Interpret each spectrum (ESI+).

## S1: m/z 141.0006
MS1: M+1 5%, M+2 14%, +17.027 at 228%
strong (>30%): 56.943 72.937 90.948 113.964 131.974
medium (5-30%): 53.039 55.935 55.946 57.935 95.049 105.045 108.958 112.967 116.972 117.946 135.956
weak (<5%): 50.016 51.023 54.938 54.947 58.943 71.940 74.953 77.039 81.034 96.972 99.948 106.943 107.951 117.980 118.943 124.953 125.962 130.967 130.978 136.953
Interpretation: Reads as inorganic or metal-containing ion. Observed at 105 s. Collision energy 57.

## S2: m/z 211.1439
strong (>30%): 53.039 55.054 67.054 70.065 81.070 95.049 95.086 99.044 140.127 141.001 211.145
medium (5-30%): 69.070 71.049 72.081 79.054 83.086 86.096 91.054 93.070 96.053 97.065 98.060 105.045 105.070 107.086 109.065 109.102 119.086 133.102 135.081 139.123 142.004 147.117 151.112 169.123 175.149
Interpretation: Likely Cyclo(proline-leucine), CC(C)CC1NC(=O)C2CCCN2C1=O or a close isomer (C11H18N2O2, [M+H]+). Class: Carboxylic acids and derivatives. A better scan would help confirm this. The spectrum may be mixed. Observed at 67 s. Collision energy 57.
Annotated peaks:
  53.039: C4H5+
  55.054: C4H7+
  67.054: C5H7+
  69.070: C5H9+
  70.065: C4H8N+
  71.049: C4H7O+
  72.081: C4H10N+
  79.054: C6H7+
  81.070: C6H9+
  83.086: C6H11+
  86.096: C5H12N+
  91.054: C7H7+
  93.070: C7H9+
  95.049: C6H7O+
  95.086: C7H11+
  97.065: C6H9O+
  98.060: C5H8NO+
  99.044: C5H7O2+
  105.045: C6H5N2+
  105.070: C8H9+
  107.086: C8H11+
  109.065: C7H9O+
  109.102: C8H13+
  119.086: C9H11+ (loss of C2H8N2O2)
  133.102: C10H13+ (loss of CH6N2O2)
  135.081: C9H11O+ (loss of C2H8N2O)
  139.123: C8H15N2+ (loss of C3H4O2)
  151.112: C10H15O+ (loss of CH4N2O)
  169.123: C10H17O2+ (loss of CH2N2)
  211.145: C11H19N2O2+ (precursor)
Structure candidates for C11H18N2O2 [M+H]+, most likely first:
  Cyclo(proline-leucine), CC(C)CC1NC(=O)C2CCCN2C1=O, p=0.72
  none of these, p=0.28

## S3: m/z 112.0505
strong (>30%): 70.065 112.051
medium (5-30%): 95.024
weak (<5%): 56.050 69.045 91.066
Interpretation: Likely formula C4H5N3O ([M+H]+, ion C4H6N3O+). Much of the strong signal is not assigned to this ion. The spectrum may be mixed. Observed at 345 s. Collision energy 57.

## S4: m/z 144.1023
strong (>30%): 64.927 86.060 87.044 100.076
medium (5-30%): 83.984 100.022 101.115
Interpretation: Tentative composition C7H14NO2+. The spectrum may be mixed. Observed at 463 s. Collision energy 57.
Annotated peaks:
  86.060: C4H8NO+ (loss of C3H6O)
  87.044: C4H7O2+ (loss of C3H7N)
  100.076: C5H10NO+ (loss of C2H4O)
Structure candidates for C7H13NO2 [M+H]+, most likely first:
  1,4-dioxa-8-azaspiro[4.5]decane, C1CC2(CCN1)OCCO2, p=0.15
  none of these, p=0.85

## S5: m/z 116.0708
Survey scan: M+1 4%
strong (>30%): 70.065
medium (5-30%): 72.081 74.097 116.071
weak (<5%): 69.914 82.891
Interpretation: Likely formula C5H9NO2 ([M+H]+, ion C5H10NO2+). Class: Carboxylic acids and derivatives. Observed at 197 s. Collision energy 57.
Annotated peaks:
  70.065: C4H8N+ (loss of CH2O2)
  72.081: C4H10N+ (loss of CO2)
  116.071: C5H10NO2+ (precursor)
Structure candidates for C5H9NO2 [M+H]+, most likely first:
  Proline, O=C(O)C1CCCN1, p=0.32
  3-amino-4,4-dimethyloxetan-2-one, CC1(C)OC(=O)C1N, p=0.03
  none of these, p=0.65

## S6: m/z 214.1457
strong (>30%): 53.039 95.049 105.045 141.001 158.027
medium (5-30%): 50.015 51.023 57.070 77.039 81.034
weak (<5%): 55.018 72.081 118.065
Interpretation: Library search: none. No confident formula. By mass alone: 95.049 C6H7O+, 81.034 C5H5O+, 57.070 C4H9+, 53.039 C4H5+, 51.023 C4H3+. The spectrum may be mixed. Observed at 486 s. Collision energy 57.

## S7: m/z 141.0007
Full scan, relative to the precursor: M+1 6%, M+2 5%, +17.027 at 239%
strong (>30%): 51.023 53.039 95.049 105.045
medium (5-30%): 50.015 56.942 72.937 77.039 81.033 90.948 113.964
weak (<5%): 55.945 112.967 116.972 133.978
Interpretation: The ion is C6H5O2S+. Much of the strong signal is not assigned to this ion. Observed at 484 s. Collision energy 57.

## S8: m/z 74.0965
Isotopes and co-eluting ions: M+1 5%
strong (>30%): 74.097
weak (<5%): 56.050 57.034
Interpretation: The ion is C4H12N+. Observed at 219 s. Collision energy 57.

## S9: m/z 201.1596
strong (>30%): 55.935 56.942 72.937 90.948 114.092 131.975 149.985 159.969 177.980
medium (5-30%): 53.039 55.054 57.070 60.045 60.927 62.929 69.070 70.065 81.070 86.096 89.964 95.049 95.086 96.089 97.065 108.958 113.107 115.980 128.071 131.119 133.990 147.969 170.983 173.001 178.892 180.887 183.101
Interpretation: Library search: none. No confident formula. By mass alone: 128.071 C6H10NO2+, 114.092 C6H12NO+, 113.107 C6H13N2+, 97.065 C6H9O+, 95.086 C7H11+, 86.096 C5H12N+, 81.070 C6H9+, 70.065 C4H8N+, 69.070 C5H9+, 60.045 C2H6NO+, 57.070 C4H9+, 55.054 C4H7+, 53.039 C4H5+. The spectrum may be mixed. Observed at 67 s. Collision energy 57.

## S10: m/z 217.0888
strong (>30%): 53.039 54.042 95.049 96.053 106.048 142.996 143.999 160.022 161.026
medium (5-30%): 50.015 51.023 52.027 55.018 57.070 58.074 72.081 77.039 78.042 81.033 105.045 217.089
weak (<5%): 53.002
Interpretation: Reads as magnesium adduct ion (MgC4H16N3O4Na+). Observed at 221 s. Collision energy 57.

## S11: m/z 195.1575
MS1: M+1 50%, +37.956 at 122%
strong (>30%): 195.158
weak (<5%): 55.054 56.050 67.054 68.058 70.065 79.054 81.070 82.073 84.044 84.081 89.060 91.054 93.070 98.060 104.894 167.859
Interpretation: Likely formula C12H19NO ([M+H]+, ion C12H20NO+). What was isolated is the M+1 isotope of that ion. Observed at 480 s. Collision energy 57.

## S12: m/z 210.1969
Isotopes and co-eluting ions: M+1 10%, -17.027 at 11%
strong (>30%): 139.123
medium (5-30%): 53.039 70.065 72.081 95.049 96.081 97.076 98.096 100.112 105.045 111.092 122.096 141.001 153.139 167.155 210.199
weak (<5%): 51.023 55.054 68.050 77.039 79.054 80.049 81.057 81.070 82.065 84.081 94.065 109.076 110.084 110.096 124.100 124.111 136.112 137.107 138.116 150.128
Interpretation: Tentative composition C12H24N3+. Observed at 145 s. Collision energy 57.
Annotated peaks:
  53.039: C4H5+
  70.065: C4H8N+
  72.081: C4H10N+
  96.081: C6H10N+
  97.076: C5H9N2+
  98.096: C6H12N+
  100.112: C6H14N+
  111.092: C6H11N2+ (loss of C6H13N)
  122.096: C8H12N+ (loss of C4H12N2)
  139.123: C8H15N2+ (loss of C4H9N)
  153.139: C9H17N2+ (loss of C3H7N)
  167.155: C10H19N2+ (loss of C2H5N)

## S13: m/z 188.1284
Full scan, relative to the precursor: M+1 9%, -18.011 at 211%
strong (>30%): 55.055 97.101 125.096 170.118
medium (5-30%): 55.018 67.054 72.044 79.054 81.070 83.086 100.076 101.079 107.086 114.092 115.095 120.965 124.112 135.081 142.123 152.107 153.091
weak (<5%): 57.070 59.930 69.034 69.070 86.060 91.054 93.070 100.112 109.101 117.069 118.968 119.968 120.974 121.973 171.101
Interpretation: [M+H]+ of C9H17NO3; best candidate, uncertain: 9-amino-9-oxononanoic acid, NC(=O)CCCCCCCC(=O)O. Class: Fatty Acyls. Observed at 96 s. Collision energy 57.
Annotated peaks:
  55.018: C3H3O+
  55.055: C4H7+
  57.070: C4H9+
  67.054: C5H7+
  69.070: C5H9+
  72.044: C3H6NO+
  79.054: C6H7+
  81.070: C6H9+
  83.086: C6H11+
  86.060: C4H8NO+
  93.070: C7H9+ (loss of C2H9NO3)
  97.101: C7H13+ (loss of C2H5NO3)
  100.076: C5H10NO+ (loss of C4H8O2)
  107.086: C8H11+ (loss of CH7NO3)
  114.092: C6H12NO+ (loss of C3H6O2)
  124.112: C8H14N+ (loss of CH2O2 + H2O)
  125.096: C8H13O+ (loss of CH5NO2)
  135.081: C9H11O+ (loss of 2 H2O + NH3)
  142.123: C8H16NO+ (loss of CH2O2)
  152.107: C9H14NO+ (loss of 2 H2O)
  153.091: C9H13O2+ (loss of H2O + NH3)
  170.118: C9H16NO2+ (loss of H2O)
  171.101: C9H15O3+ (loss of NH3)
Structure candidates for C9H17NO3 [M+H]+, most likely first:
  9-amino-9-oxononanoic acid, NC(=O)CCCCCCCC(=O)O, p=0.50
  8-amino-7-oxononanoic acid, CC(N)C(=O)CCCCCC(=O)O, p=0.07
  8-amino-2-methyl-8-oxooctanoic acid, CC(CCCCCC(N)=O)C(=O)O, p=0.05
  none of these, p=0.38

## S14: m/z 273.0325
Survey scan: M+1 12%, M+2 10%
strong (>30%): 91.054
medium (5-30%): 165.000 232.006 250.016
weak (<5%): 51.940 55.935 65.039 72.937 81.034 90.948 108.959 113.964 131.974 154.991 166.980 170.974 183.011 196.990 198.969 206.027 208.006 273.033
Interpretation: Reads as iron adduct ion (FeC12H13N2O2+). Observed at 74 s. Collision energy 57.

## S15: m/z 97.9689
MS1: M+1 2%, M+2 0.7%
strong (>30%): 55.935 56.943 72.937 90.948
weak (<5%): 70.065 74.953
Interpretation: Reads as inorganic or metal-containing ion. Observed at 131 s. Collision energy 57.

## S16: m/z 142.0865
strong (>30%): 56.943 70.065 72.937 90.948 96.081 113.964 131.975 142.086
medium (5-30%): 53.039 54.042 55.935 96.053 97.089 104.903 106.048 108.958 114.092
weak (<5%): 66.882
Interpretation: Tentative composition C7H12NO2+. Much of the strong signal is not assigned to this ion. The spectrum may be mixed. Observed at 397 s. Collision energy 57.

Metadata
Species named by the depositors: Eggerthella lenta
Acquired on: Thermo Q Exactive HF hybrid Orbitrap
Sample metadata: arg group: R; time: 44; strain: 2243; sample: R_2243_TP3i_3; time point: TP3
Project: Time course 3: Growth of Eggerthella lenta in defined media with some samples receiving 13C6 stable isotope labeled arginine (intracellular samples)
